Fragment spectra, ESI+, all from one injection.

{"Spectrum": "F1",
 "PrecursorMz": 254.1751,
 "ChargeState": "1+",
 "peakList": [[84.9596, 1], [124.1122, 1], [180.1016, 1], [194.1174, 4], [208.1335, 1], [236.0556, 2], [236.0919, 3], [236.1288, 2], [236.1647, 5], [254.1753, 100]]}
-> Small ions: 124.1122 C8H14N+. Observed at 0.7 min.

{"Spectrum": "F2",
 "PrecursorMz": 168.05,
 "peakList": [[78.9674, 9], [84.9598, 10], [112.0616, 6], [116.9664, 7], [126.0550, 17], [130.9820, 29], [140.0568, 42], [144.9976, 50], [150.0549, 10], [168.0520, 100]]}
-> Unknown. Observed at 0.9 min.

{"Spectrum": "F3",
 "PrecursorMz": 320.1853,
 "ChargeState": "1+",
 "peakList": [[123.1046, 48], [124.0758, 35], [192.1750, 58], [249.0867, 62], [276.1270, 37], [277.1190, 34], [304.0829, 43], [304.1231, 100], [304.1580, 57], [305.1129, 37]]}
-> Small ions: 124.0758 C7H10NO+. Observed at 2.2 min.

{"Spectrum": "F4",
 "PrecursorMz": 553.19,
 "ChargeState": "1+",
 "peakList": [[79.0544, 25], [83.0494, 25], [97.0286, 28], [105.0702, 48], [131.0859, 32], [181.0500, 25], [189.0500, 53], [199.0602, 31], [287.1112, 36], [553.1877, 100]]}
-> Small ions: 131.0859 C10H11+, 105.0702 C8H9+, 97.0286 C5H5O2+, 83.0494 C5H7O+, 79.0544 C6H7+. Observed at 2.3 min.

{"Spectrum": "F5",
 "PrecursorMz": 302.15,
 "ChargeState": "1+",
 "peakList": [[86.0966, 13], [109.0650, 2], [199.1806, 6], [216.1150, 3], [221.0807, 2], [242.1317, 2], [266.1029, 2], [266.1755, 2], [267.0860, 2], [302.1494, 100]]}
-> Small ions: 109.0650 C7H9O+, 86.0966 C5H12N+. Possible markers: 86.0966 (leucine or isoleucine immonium). Observed at 2.8 min.

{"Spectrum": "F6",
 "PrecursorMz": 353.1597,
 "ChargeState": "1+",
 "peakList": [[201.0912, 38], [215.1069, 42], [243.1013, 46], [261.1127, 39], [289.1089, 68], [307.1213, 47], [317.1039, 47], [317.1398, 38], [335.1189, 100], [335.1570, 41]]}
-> Not annotated. Observed at 3.7 min.

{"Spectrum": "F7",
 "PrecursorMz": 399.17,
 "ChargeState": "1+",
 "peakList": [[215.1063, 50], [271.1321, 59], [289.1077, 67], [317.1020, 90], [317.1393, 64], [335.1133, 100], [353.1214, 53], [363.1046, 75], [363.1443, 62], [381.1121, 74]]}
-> Probably not a sample metabolite as such: calcium adduct ion, CaC18H31O7+. Estimated probability 0.58. Observed at 3.9 min.

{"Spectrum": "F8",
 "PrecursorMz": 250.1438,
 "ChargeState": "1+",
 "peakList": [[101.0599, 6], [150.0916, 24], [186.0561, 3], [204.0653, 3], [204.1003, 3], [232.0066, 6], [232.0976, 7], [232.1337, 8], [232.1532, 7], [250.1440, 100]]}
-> Small ions: 150.0916 C9H12NO+, 101.0599 C5H9O2+. Observed at 3.9 min.

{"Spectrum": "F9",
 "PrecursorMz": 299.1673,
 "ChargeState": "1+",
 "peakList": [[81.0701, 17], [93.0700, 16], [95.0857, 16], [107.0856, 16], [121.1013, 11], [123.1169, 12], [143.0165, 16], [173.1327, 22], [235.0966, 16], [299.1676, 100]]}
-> Small ions: 123.1169 C9H15+, 121.1013 C9H13+, 107.0856 C8H11+, 95.0857 C7H11+, 93.0700 C7H9+, 81.0701 C6H9+. Observed at 4.5 min.

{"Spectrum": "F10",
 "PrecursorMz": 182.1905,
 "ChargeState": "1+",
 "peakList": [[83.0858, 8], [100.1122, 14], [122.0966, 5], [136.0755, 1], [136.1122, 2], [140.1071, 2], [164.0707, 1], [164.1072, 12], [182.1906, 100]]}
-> Small ions: 100.1122 C6H14N+, 83.0858 C6H11+. Observed at 4.7 min.

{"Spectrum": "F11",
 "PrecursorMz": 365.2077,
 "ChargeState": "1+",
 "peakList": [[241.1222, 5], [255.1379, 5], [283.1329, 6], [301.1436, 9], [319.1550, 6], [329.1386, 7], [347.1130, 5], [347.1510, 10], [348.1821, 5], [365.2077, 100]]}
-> Not annotated. Observed at 4.7 min.

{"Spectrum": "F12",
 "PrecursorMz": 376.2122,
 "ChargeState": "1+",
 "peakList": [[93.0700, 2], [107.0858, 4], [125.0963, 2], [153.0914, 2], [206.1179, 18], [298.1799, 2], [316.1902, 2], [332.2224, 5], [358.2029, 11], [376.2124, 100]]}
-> Small ions: 153.0914 C9H13O2+, 125.0963 C8H13O+, 107.0858 C8H11+, 93.0700 C7H9+. Observed at 5.0 min.

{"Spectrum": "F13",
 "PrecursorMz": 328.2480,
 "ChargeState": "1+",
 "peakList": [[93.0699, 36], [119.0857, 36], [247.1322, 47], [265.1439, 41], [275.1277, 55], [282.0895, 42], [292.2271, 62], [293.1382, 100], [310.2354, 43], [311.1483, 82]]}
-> Small ions: 119.0857 C9H11+, 93.0699 C7H9+. Observed at 5.3 min.

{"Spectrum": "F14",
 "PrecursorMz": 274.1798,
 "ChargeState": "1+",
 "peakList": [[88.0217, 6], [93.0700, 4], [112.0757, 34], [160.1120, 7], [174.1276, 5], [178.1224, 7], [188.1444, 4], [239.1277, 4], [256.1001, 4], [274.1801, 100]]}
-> Small ions: 174.1276 C12H16N+, 160.1120 C11H14N+, 112.0757 C6H10NO+, 93.0700 C7H9+. Observed at 5.9 min.

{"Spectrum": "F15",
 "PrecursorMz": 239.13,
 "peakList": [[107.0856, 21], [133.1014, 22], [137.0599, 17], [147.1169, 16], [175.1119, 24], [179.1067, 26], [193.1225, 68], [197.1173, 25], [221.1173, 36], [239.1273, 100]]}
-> Small ions: 147.1169 C11H15+, 107.0856 C8H11+. Observed at 5.9 min.

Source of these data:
Source given for the study: environmental samples
Instrument: Q Exactive
Latitude and longitude as deposited: 34.85 N, 121.47 W
Extract: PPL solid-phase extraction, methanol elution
Material: seawater dissolved organic matter
Method: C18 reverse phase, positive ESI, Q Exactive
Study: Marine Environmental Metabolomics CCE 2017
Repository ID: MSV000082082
